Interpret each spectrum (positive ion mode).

dict(id="S1", selected_ion_mz=310.1279, charge_state="1+", mzs=[84.0453,85.0285,91.0549,97.0294,99.0447,105.0195,113.0596,113.9637,119.0498,120.0810,123.0454,127.0405,130.0514,131.0713,131.9752,132.0824,136.0758,145.0508,147.0458,149.0230,165.0547,166.0883,180.0907,182.0809,185.0452,191.0730,202.9653,207.9724,225.9837,244.1003,248.0956,264.1229,265.1293,292.1182,293.1255,294.1016], intensities=[323,452,89,275,108,362,382,548,101,379,200,416,266,90,119,336,952,89,109,544,999,229,237,951,96,258,176,279,220,85,93,381,98,573,113,219], assignment=["C4H6NO+","C4H5O2+","C7H7+","","C5H7O2+","","C6H9O2+","","C8H7O+","C8H10N+","","","","","","","C8H10NO+","","","C8H5O3+","C9H9O3+","","","C9H12NO3+","C8H9O5+","C14H9N+•","","","","","","C14H18NO4+","","C15H18NO5+","C15H19NO5+•",""])
Assignment: Tentative composition C15H20NO6+. A better scan would help confirm this. Estimated probability 0.74. Retention 33 s.

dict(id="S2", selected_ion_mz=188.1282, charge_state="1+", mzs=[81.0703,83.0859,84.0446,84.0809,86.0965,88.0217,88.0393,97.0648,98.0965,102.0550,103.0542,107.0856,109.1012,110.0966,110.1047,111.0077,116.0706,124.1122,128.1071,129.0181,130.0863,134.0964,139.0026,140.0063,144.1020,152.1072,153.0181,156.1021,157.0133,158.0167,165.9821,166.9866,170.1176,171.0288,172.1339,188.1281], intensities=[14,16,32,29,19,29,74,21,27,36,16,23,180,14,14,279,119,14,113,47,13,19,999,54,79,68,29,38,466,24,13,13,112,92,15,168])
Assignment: Tentative composition C9H18NO3+. Much of the strong signal is not assigned to this ion. Retention 33 s.

dict(id="S3", selected_ion_mz=171.0287, charge_state="1+", mzs=[83.0857,84.9598,88.9525,89.0710,89.9399,90.9476,99.0441,107.9504,110.0123,111.0077,111.0440,112.0110,113.9637,119.0179,122.0194,125.0233,125.9610,128.0231,129.0182,130.9664,131.9296,131.9511,137.0279,139.0026,139.0388,140.0059,148.9771,149.9406,149.9614,150.0143,153.0186,155.0577,157.0132,158.0157,167.9717,171.0289], intensities=[39,18,28,236,97,19,15,135,21,640,77,43,21,18,36,67,140,54,107,307,13,18,19,999,115,80,645,45,40,51,27,27,162,15,14,77], assignment=["","","","","","","","","","C5H3O3+","","","","","","C6H5O3+","","","C5H5O4+","","","","","","","","","","","","","","C6H5O5+","","","C7H7O5+ (precursor)"])
Assignment: Likely formula C7H6O5 ([M+H]+, ion C7H7O5+). Estimated probability 0.83. Retention 31 s.
Candidates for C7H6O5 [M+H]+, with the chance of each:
- methyl 2-(2,5-dioxofuran-3-yl)acetate, COC(=O)CC1=CC(=O)OC1=O 35%
- none of these 65%

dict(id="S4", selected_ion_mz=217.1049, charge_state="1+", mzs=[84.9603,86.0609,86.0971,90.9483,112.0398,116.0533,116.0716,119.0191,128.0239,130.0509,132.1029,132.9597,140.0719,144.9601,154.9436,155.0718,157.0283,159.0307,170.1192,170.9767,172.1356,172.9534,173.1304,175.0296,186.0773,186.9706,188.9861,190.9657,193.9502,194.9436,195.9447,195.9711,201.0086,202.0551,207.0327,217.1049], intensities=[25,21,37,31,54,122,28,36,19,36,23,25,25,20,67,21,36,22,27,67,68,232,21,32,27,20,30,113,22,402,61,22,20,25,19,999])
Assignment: Reads as inorganic or metal-containing ion. A better scan would help confirm this. Estimated probability 0.78. Retention 31 s.

dict(id="S5", selected_ion_mz=297.0576, charge_state="1+", mzs=[88.0758,91.0552,95.0861,101.0608,107.0502,116.0715,120.0812,130.0666,131.0588,135.0052,136.0103,136.0630,136.0773,144.0825,156.0816,165.0561,166.0744,166.0872,182.0831,185.0190,185.0421,186.0456,198.0935,232.9304,234.1132,251.1057,252.1283,260.1154,262.1069,280.1176,297.0575], intensities=[163,16,11,47,10,14,52,14,10,709,40,13,34,15,11,14,37,14,12,34,999,79,15,11,99,15,10,16,95,87,310], assignment=["","","","","","","","","","C5H4NaO3+","","","","","","","","","","","C6H10NaO5+","","","","","","","","","","C11H14NaO8+ (precursor)"])
Assignment: Likely formula C11H14O8 ([M+Na]+, ion C11H14NaO8+). A better scan would help confirm this. Estimated probability 0.80. Retention 32 s.
Candidates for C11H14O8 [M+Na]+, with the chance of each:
- Erigeroside, O=c1ccocc1OC1OC(CO)C(O)C(O)C1O 10%
- O=C(OC1OC(CO)C(O)C(O)C1O)c1ccco1 (in silico) 5%
- none of these 85%

dict(id="S6", selected_ion_mz=227.1031, charge_state="1+", mzs=[84.0445,84.9606,85.0292,85.0483,90.9482,95.0863,97.0292,105.9355,109.1021,113.9650,116.0706,117.0740,125.0233,128.9521,131.9760,138.0559,139.0408,146.9630,155.0599,163.9405,165.0432,166.0506,170.0813,181.0973,181.9511,182.0469,182.1026,186.9585,186.9934,200.9209,203.9400,205.0034,208.0634,208.9454,209.0920,227.1029], intensities=[540,40,12,12,12,12,31,14,13,47,999,80,97,30,41,14,32,32,34,96,23,29,108,157,63,16,30,40,28,31,26,20,29,22,127,311], assignment=["C4H6NO+","","","","","","","","","","C5H10NO2+","","C6H5O3+","","","","","","","","","","C8H12NO3+","C9H13N2O2+","","","","","","","","","","","C10H13N2O3+","C10H15N2O4+ (precursor)"])
Assignment: [M+H]+ of C10H14N2O4; a weak lead is PyroGlu-Pro, O=C1CCC(C(=O)N2CCCC2C(=O)O)N1 or something close to it. Likely class: Carboxylic acids and derivatives. Estimated probability 0.61. Retention 35 s.
Candidates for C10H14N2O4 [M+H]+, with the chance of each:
- PyroGlu-Pro, O=C1CCC(C(=O)N2CCCC2C(=O)O)N1 20%
- CC1=NC(C(=O)N2CCCC2C(=O)O)CO1 5%
- none of these 75%

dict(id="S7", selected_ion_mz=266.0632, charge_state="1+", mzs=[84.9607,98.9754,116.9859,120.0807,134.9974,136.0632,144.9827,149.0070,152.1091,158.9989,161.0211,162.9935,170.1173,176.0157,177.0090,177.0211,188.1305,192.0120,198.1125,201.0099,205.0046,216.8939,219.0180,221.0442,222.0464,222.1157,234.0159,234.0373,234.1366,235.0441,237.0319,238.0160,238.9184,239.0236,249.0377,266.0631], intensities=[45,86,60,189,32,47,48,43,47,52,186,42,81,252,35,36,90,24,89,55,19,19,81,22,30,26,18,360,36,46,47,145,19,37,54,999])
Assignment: Composition C10H13NNaO6+; not identified further. This ion alone may not settle the call. Retention 32 s.

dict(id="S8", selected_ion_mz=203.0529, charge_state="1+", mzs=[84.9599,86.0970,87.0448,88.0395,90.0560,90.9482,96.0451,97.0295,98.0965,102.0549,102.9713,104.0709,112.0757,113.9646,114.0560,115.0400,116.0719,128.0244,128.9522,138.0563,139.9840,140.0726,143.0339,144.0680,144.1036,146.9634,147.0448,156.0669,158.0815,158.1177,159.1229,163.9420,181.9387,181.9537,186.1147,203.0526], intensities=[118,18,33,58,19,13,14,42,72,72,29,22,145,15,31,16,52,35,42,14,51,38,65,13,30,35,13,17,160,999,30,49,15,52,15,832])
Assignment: Tentative composition C6H12NaO6+. A better scan would help confirm this. Much of the strong signal is not assigned to this ion. Retention 30 s.

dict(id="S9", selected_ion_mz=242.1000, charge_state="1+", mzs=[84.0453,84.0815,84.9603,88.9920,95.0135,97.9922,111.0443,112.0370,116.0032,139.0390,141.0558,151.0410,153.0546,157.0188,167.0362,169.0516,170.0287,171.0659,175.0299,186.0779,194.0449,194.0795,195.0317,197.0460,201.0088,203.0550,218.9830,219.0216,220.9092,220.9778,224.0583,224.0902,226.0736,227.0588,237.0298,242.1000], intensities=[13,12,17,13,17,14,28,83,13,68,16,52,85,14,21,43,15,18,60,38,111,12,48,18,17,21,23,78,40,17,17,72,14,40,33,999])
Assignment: Composition C9H17NNaO5+; not identified further. Retention 34 s.

dict(id="S10", selected_ion_mz=237.0874, charge_state="1+", mzs=[84.9606,90.9483,94.0661,99.0083,110.0613,118.0663,120.0458,120.0820,136.0758,137.0803,138.0569,146.0601,147.0649,149.0609,150.0552,164.0728,166.0500,167.0552,168.9809,174.0550,175.0607,177.0569,178.0524,183.9138,186.9930,192.0653,193.0706,193.0996,196.0620,201.9253,202.0497,213.9230,214.0407,220.0647,232.0528,237.0872], intensities=[23,22,126,49,69,60,24,90,348,28,76,223,30,25,110,68,429,24,54,286,33,69,70,29,28,257,32,29,31,32,113,159,26,70,85,999], assignment=["","","C6H8N+","C4H3O3+","","","","","C8H10NO+","","","C9H8NO+","","","C8H8NO2+","","C8H8NO3+","","","C10H8NO2+","","","","","","C10H10NO3+","","","","","C11H8NO3+","","","","","C11H13N2O4+ (precursor)"])
Assignment: [M+H]+ of C11H12N2O4; a weak lead is Formylkynurenine, NC(CC(=O)c1ccccc1NC=O)C(=O)O or something close to it. Estimated probability 0.69. Retention 35 s.
Candidates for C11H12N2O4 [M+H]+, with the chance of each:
- Formylkynurenine, NC(CC(=O)c1ccccc1NC=O)C(=O)O 33%
- none of these 67%

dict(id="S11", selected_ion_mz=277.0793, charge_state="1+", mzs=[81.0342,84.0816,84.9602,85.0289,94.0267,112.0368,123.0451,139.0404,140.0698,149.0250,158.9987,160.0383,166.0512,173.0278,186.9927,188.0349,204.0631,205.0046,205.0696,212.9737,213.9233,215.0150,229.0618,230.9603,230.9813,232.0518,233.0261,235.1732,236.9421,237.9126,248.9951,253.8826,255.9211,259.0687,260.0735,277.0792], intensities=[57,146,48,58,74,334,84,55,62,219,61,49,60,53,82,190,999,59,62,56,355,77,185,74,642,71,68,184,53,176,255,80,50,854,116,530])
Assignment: Mass differences fit H2O to 259.0687. Fragments with one fitting formula: 85.0289 C4H5O2+. Retention 35 s.

dict(id="S12", selected_ion_mz=355.1005, charge_state="1+", mzs=[106.9327,110.0607,122.0107,138.0566,161.0614,166.0500,185.0449,192.0392,193.0469,193.0872,242.9507,270.9458,308.9036,324.0859,355.1002], intensities=[10,10,8,51,34,87,46,202,141,16,12,11,17,43,999], assignment=["","","","","","","C8H9O5+","C8H9NaO4+•","C8H10NaO4+","","","","","","C14H20NaO9+ (precursor)"])
Assignment: [M+Na]+ of C14H20O9; a weak lead is Leonuriside A, COc1cc(O)cc(OC)c1OC1OC(CO)C(O)C(O)C1O or something close to it. Estimated probability 0.52. Retention 35 s.
Candidates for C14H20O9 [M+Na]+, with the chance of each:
- Leonuriside A, COc1cc(O)cc(OC)c1OC1OC(CO)C(O)C(O)C1O 18%
- Koaburaside, COc1cc(OC2OC(CO)C(O)C(O)C2O)cc(OC)c1O 8%
- none of these 74%

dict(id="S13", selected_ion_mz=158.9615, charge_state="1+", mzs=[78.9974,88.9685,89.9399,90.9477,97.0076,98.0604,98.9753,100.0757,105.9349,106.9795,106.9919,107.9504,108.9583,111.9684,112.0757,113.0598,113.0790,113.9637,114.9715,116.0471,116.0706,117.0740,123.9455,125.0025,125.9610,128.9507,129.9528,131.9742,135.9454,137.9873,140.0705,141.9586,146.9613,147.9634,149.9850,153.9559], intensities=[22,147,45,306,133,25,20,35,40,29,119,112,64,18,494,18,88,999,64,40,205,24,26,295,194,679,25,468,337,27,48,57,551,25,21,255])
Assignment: Reads as inorganic or metal-containing ion. Estimated probability 0.80. Retention 33 s.

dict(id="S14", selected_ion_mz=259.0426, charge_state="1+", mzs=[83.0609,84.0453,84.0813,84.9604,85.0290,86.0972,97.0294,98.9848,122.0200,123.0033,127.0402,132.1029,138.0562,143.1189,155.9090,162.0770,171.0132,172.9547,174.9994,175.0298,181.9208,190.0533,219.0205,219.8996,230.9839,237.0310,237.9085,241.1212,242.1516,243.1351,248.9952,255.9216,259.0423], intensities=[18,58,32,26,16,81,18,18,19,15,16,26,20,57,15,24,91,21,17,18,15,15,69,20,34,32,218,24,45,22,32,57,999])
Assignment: Fragments with one fitting formula: 85.0290 C4H5O2+. Retention 34 s.

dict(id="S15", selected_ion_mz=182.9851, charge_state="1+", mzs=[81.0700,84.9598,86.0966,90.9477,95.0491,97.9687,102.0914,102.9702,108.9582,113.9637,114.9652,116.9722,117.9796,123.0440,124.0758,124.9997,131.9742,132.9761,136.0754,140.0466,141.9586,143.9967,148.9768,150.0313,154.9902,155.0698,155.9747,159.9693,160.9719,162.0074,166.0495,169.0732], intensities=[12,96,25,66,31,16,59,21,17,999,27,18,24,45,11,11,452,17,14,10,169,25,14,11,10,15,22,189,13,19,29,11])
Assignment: Reads as inorganic or metal-containing ion. Estimated probability 0.80. Retention 34 s.

dict(id="S16", selected_ion_mz=281.1492, charge_state="1+", mzs=[107.0491,120.0806,132.9592,133.0664,134.0600,135.0646,148.0777,158.9985,174.9689,176.0705,186.9713,219.0212,235.1217,235.1441,236.1471,281.1491], intensities=[20,23,7,10,84,7,11,11,28,32,9,12,12,245,44,999], assignment=["C7H7O+","C8H10N+","","","C8H8NO+","","","","","C10H10NO2+","","","","C13H19N2O2+","","C14H21N2O4+ (precursor)"])
Assignment: Tentative composition C14H21N2O4+. Estimated probability 0.90. Retention 32 s.
Candidates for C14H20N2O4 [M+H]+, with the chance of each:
- CCC(C)C(N=Cc1c(CO)cnc(C)c1O)C(=O)O 17%
- Val-Tyr, CC(C)C(N)C(=O)NC(Cc1ccc(O)cc1)C(=O)O 3%
- none of these 80%

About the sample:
Organism or sample type: Zea mays with Bacillus subtilis
Mass spectrometer: Q-Exactive
Preparation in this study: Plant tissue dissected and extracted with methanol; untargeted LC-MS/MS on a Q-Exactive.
Treatment: Bacillus subtilis inoculation
Material: corn plant tissue
Extract: methanol
Study: Corn-Bacillus Interaction V
Accession: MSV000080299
